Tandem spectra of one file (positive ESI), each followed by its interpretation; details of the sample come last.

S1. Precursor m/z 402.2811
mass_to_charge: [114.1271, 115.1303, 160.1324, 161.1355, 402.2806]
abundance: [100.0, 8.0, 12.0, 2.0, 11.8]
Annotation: Tentative formulas, best first: C21H40NO6+ (76% of fragment height). Assuming C21H40NO6+: fragment formulas: 160.1324 C8H18NO2+, 114.1271 C7H16N+. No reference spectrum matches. RT = 7.5 min

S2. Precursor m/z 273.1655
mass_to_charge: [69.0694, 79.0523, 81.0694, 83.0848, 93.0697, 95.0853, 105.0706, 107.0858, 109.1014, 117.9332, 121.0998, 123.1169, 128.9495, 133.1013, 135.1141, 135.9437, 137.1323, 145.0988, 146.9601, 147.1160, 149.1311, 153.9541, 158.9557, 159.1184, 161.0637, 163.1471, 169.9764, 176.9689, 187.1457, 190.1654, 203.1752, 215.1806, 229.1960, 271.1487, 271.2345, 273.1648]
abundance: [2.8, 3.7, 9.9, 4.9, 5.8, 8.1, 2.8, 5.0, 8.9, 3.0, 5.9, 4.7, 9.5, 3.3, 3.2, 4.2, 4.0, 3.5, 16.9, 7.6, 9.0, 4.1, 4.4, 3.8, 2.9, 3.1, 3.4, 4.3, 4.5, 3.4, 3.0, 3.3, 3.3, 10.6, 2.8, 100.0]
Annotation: By mass alone: 163.1471 C12H19+, 149.1311 C11H17+, 147.1160 C11H15+, 137.1323 C10H17+, 133.1013 C10H13+, 121.0998 C9H13+, 109.1014 C8H13+, 107.0858 C8H11+, 95.0853 C7H11+, 93.0697 C7H9+, 83.0848 C6H11+, 81.0694 C6H9+, 69.0694 C5H9+. Formula: undetermined. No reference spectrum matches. RT = 5.6 min

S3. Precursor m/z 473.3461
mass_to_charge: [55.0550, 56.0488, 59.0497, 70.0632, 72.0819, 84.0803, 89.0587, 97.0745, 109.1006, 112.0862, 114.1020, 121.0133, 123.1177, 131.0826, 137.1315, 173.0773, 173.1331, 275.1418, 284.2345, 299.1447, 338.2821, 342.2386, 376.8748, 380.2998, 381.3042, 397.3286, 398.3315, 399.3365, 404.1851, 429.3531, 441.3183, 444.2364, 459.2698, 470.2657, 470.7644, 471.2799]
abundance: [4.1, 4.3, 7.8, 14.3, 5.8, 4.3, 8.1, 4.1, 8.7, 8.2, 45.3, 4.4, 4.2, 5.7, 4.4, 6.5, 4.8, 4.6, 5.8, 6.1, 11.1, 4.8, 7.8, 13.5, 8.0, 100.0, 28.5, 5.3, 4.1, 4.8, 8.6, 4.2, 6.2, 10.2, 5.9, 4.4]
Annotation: By mass alone: 112.0862 C5H10N3+, 109.1006 C8H13+, 89.0587 C4H9O2+, 59.0497 C3H7O+. Formula: undetermined. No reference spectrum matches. RT = 7.7 min

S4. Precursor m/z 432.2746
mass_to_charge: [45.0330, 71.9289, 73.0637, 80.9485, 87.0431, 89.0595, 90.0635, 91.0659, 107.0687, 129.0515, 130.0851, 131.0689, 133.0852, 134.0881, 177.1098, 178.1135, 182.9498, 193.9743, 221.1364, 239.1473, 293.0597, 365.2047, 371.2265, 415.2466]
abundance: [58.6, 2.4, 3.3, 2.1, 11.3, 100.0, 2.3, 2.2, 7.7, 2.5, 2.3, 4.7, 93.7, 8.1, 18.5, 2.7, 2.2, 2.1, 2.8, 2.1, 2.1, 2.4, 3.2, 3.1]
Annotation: Likely Nonaethylene glycol, OCCOCCOCCOCCOCCOCCOCCOCCOCCO (C18H38O10, [M+NH4]+). RT = 5.4 min.
Fragment ions: 45.0330 C2H5O+; 87.0431 C4H7O2+; 89.0595 C4H9O2+ (*CCOCCO); 131.0689 C6H11O3+; 133.0852 C6H13O3+ (*CCOCCOCCO)
Structure candidates for C18H38O10 [M+NH4]+, most likely first: Nonaethylene glycol, OCCOCCOCCOCCOCCOCCOCCOCCOCCO (0.80); not listed (0.20)

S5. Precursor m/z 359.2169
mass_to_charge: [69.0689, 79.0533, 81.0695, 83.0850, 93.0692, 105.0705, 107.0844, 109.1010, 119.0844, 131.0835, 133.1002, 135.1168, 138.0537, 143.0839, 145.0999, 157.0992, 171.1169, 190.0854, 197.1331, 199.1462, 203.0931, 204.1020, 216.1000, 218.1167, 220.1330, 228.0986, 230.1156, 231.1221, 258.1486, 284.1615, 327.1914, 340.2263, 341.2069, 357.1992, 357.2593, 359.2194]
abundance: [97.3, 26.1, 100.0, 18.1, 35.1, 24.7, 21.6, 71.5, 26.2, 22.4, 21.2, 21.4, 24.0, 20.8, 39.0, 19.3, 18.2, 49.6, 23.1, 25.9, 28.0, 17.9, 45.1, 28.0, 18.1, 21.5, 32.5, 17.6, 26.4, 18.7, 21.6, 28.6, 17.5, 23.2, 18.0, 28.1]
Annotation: Best ion formula, uncertain: C22H31O4+. The call may need more than this one scan. RT = 8.1 min.
Fragment ions: 69.0689 C5H9+; 79.0533 C6H7+; 81.0695 C6H9+; 83.0850 C6H11+; 93.0692 C7H9+; 107.0844 C8H11+; 109.1010 C8H13+; 119.0844 C9H11+; 133.1002 C10H13+; 135.1168 C10H15+; 143.0839 C11H11+; 145.0999 C11H13+; 171.1169 C13H15+ loss of C9H16O4; 199.1462 C15H19+ loss of C7H12O4; 359.2194 C22H31O4+ (precursor)

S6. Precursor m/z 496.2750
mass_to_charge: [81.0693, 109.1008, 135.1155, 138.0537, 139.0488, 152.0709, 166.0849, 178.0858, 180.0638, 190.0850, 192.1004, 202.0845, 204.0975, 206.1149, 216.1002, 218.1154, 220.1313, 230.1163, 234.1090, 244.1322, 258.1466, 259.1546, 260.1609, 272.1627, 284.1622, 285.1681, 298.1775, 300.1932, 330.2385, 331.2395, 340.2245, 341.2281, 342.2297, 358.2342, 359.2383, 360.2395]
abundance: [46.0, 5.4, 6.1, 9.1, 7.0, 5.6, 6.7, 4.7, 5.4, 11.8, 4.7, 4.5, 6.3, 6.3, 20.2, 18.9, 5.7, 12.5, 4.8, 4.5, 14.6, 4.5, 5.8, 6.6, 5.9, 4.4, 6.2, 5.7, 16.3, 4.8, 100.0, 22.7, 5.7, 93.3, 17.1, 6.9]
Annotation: By mass alone: 139.0488 C6H7N2O2+, 135.1155 C10H15+, 109.1008 C8H13+, 81.0693 C6H9+. Formula: undetermined. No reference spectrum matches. RT = 7.4 min

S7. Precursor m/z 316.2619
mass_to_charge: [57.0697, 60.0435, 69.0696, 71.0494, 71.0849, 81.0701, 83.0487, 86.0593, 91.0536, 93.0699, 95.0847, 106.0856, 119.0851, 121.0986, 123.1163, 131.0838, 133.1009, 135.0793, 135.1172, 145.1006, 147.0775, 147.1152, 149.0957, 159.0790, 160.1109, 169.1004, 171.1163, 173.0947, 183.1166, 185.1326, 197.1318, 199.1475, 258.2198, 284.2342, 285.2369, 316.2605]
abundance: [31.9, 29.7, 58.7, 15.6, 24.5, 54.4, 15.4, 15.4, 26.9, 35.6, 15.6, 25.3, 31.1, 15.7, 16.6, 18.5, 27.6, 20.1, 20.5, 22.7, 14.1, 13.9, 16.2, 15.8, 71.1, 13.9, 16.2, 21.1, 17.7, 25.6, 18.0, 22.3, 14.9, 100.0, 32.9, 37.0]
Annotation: Tentative formulas, best first: C21H34NO+ (83% of fragment height). Assuming C21H34NO+: fragment formulas: 284.2342 C20H30N+, 258.2198 C18H28N+, 199.1475 C15H19+, 185.1326 C14H17+, 173.0947 C12H13O+, 171.1163 C13H15+, 169.1004 C13H13+, 160.1109 C11H14N+, 159.0790 C11H11O+, 149.0957 C10H13O+, 147.1152 C11H15+, 145.1006 C11H13+, 135.0793 C9H11O+, 133.1009 C10H13+, 119.0851 C9H11+, 95.0847 C7H11+, 93.0699 C7H9+, 91.0536 C7H7+, 86.0593 C4H8NO+, 83.0487 C5H7O+, 81.0701 C6H9+, 71.0849 C5H11+, 71.0494 C4H7O+, 69.0696 C5H9+, 60.0435 C2H6NO+, 57.0697 C4H9+. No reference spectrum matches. RT = 7.7 min

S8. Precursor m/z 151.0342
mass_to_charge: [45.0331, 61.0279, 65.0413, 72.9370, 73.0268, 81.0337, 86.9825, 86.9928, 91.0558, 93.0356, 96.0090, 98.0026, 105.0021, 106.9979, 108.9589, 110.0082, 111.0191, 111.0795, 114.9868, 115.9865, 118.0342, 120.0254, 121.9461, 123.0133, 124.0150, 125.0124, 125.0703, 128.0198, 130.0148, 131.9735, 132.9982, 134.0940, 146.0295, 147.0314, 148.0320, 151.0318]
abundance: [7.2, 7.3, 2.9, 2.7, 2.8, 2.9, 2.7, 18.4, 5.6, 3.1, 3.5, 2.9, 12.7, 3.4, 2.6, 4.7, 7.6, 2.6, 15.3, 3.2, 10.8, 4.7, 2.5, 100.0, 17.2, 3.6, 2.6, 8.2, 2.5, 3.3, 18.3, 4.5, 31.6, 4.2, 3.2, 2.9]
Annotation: By mass alone: 61.0279 C2H5O2+, 45.0331 C2H5O+. Formula: undetermined. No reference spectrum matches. RT = 1.8 min

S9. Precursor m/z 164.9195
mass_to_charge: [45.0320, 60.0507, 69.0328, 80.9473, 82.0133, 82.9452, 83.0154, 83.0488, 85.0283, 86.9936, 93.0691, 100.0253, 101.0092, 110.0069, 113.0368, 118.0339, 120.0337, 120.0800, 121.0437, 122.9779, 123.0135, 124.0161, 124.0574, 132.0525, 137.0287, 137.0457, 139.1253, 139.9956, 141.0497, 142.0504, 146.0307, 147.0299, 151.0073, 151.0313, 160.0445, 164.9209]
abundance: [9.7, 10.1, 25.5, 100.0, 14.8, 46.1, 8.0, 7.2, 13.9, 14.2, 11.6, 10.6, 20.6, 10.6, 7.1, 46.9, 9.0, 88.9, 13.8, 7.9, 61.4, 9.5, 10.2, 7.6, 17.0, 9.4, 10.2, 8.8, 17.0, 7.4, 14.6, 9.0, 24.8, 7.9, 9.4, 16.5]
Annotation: Formula: undetermined. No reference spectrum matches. RT = 1.2 min

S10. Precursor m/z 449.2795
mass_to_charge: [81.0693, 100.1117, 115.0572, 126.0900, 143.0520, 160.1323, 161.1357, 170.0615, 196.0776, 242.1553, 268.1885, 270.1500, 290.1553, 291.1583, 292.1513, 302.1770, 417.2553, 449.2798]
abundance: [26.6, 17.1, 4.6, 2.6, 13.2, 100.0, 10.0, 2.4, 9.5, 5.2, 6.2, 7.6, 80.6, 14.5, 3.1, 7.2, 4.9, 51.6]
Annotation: Best ion formula, uncertain: C25H41N2O3S+. RT = 8.0 min.
Fragment ions: 81.0693 C6H9+; 100.1117 C6H14N+; 115.0572 C6H11S+; 143.0520 C7H11OS+; 160.1323 C8H18NO2+; 196.0776 C10H14NOS+; 242.1553 C13H24NOS+; 268.1885 C15H26NO3+ loss of C10H15NS; 270.1500 C14H24NO2S+ loss of C11H17NO; 290.1553 C17H24NOS+ loss of C8H17NO2; 302.1770 C15H28NO3S+ loss of C10H13N; 417.2553 C24H37N2O2S+ loss of CH4O; 449.2798 C25H41N2O3S+ (precursor)

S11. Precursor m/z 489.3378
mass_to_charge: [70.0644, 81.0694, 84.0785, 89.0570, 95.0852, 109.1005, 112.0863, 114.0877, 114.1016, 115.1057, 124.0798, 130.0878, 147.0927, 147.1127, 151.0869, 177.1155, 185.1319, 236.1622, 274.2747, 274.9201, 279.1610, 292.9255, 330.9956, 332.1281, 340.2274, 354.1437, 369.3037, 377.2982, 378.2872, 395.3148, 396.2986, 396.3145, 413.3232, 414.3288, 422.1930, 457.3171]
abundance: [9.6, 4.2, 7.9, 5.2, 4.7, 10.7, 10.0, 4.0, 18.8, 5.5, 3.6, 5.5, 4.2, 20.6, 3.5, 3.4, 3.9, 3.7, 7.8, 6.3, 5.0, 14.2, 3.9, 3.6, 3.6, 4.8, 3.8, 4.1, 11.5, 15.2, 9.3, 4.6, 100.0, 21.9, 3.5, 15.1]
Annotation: By mass alone: 114.1016 C5H12N3+, 112.0863 C5H10N3+, 109.1005 C8H13+, 70.0644 C4H8N+. Formula: undetermined. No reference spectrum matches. RT = 7.2 min

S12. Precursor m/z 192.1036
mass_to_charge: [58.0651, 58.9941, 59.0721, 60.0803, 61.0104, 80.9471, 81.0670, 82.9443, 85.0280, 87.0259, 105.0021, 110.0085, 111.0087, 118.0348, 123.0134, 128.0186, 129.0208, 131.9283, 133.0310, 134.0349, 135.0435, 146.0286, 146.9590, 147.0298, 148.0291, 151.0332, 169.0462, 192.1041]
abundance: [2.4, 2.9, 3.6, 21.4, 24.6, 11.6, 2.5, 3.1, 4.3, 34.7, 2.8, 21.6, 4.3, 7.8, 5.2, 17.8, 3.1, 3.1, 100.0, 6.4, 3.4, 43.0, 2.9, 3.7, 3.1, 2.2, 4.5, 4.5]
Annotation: Best ion formula, uncertain: C8H18NO2S+. The call may need more than this one scan. RT = 1.2 min.
Fragment ions: 60.0803 C3H10N+ loss of C5H8O2S; 61.0104 C2H5S+ loss of C6H13NO2; 85.0280 C4H5O2+ loss of C4H13NS; 87.0259 C4H7S+ loss of C4H11NO2; 133.0310 C5H9O2S+ loss of C3H9N; 192.1041 C8H18NO2S+ (precursor)
Structure candidates for C8H18NO2S [M]+, most likely first: [(1S)-1-carboxy-3-methylsulfanylpropyl]-trimethylazanium, CSCCC(C(=O)O)[N+](C)(C)C (0.25); not listed (0.75)

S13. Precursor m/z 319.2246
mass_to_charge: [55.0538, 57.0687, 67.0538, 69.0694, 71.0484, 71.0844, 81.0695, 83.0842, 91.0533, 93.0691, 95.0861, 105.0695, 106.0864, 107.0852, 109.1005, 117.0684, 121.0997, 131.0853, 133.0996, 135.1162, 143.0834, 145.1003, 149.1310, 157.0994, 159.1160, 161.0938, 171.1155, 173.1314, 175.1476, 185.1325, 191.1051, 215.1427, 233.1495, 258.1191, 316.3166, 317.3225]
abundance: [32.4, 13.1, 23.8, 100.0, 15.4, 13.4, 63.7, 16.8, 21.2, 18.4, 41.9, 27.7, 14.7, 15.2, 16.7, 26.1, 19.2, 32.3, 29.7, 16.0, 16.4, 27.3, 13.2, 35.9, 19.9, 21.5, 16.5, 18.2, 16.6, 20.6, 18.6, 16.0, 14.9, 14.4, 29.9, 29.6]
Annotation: C20H31O3+; most likely C20H30O3 as [M+H]+. No structure assigned. RT = 7.9 min.
Fragment ions: 55.0538 C4H7+; 57.0687 C4H9+; 67.0538 C5H7+; 69.0694 C5H9+; 71.0484 C4H7O+; 71.0844 C5H11+; 81.0695 C6H9+; 83.0842 C6H11+; 91.0533 C7H7+; 93.0691 C7H9+; 105.0695 C8H9+; 107.0852 C8H11+; 109.1005 C8H13+; 117.0684 C9H9+; 121.0997 C9H13+ loss of C11H18O3; 131.0853 C10H11+ loss of C10H20O3; 133.0996 C10H13+ loss of C10H18O3; 135.1162 C10H15+ loss of C10H16O3; 145.1003 C11H13+ loss of C9H18O3; 149.1310 C11H17+ loss of C9H14O3; 157.0994 C12H13+ loss of C8H18O3; 159.1160 C12H15+ loss of C8H16O3; 171.1155 C13H15+ loss of C7H16O3; 173.1314 C13H17+ loss of C7H14O3; 175.1476 C13H19+ loss of C7H12O3; 185.1325 C14H17+ loss of C6H14O3; 191.1051 C12H15O2+ loss of C8H16O; 215.1427 C15H19O+ loss of C5H12O2

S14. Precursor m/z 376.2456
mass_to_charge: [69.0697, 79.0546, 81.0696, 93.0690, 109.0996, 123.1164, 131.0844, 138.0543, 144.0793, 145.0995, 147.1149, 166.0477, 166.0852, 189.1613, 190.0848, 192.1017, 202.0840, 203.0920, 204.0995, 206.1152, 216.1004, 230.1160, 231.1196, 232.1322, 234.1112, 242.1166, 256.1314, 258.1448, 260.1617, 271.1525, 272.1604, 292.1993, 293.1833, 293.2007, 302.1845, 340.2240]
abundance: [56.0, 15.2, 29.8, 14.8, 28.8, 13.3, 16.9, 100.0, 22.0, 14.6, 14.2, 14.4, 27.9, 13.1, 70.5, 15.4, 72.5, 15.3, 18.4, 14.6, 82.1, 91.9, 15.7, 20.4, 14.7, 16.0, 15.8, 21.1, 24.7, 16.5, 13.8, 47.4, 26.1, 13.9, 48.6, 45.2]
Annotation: Best ion formula, uncertain: C22H34NO4+. RT = 8.2 min.
Fragment ions: 69.0697 C5H9+; 79.0546 C6H7+; 81.0696 C6H9+; 93.0690 C7H9+; 131.0844 C10H11+; 138.0543 C7H8NO2+; 144.0793 C10H10N+; 145.0995 C11H13+; 166.0852 C9H12NO2+; 190.0848 C11H12NO2+ loss of C11H22O2; 192.1017 C11H14NO2+ loss of C11H20O2; 203.0920 C12H13NO2+•; 216.1004 C13H14NO2+ loss of C9H20O2; 230.1160 C14H16NO2+ loss of C8H18O2; 232.1322 C14H18NO2+ loss of C8H16O2; 234.1112 C13H16NO3+ loss of C9H18O; 260.1617 C16H22NO2+ loss of C6H12O2; 302.1845 C19H26O3+•; 340.2240 C22H30NO2+ loss of 2 H2O

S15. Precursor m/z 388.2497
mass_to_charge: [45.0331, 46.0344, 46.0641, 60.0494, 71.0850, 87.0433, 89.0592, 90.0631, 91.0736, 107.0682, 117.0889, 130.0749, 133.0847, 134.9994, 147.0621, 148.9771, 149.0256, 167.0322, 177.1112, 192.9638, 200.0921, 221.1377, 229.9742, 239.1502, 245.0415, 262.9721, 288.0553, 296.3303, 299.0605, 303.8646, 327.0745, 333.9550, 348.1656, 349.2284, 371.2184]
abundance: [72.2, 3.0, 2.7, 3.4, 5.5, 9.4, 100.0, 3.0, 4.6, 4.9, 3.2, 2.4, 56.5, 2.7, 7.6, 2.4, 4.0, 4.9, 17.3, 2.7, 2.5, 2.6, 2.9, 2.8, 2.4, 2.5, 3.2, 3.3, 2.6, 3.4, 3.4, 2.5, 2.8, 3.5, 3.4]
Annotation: Likely Octaethylene glycol, OCCOCCOCCOCCOCCOCCOCCOCCO (C16H34O9, [M+NH4]+). Class: Organooxygen compounds. RT = 5.2 min.
Fragment ions: 45.0331 C2H5O+; 71.0850 C5H11+; 87.0433 C4H7O2+; 89.0592 C4H9O2+ (*CCOCCO); 133.0847 C6H13O3+ (*CCOCCOCCO); 167.0322 C8H7O4+; 177.1112 C8H17O4+ (*CCOCCOCCOCCO)
Structure candidates for C16H34O9 [M+NH4]+, most likely first: Octaethylene glycol, OCCOCCOCCOCCOCCOCCOCCOCCO (0.84); not listed (0.16)

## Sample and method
Organisms in the study include: Taonia atomaria, Dictyota dichotoma, Dictyota spiralis, Padina pavonica
Acquired on: HR-LCMS q-Tof
Material: brown alga thallus
Study: 4 seaweed surface and total metabolome Villefranche CMAPO project
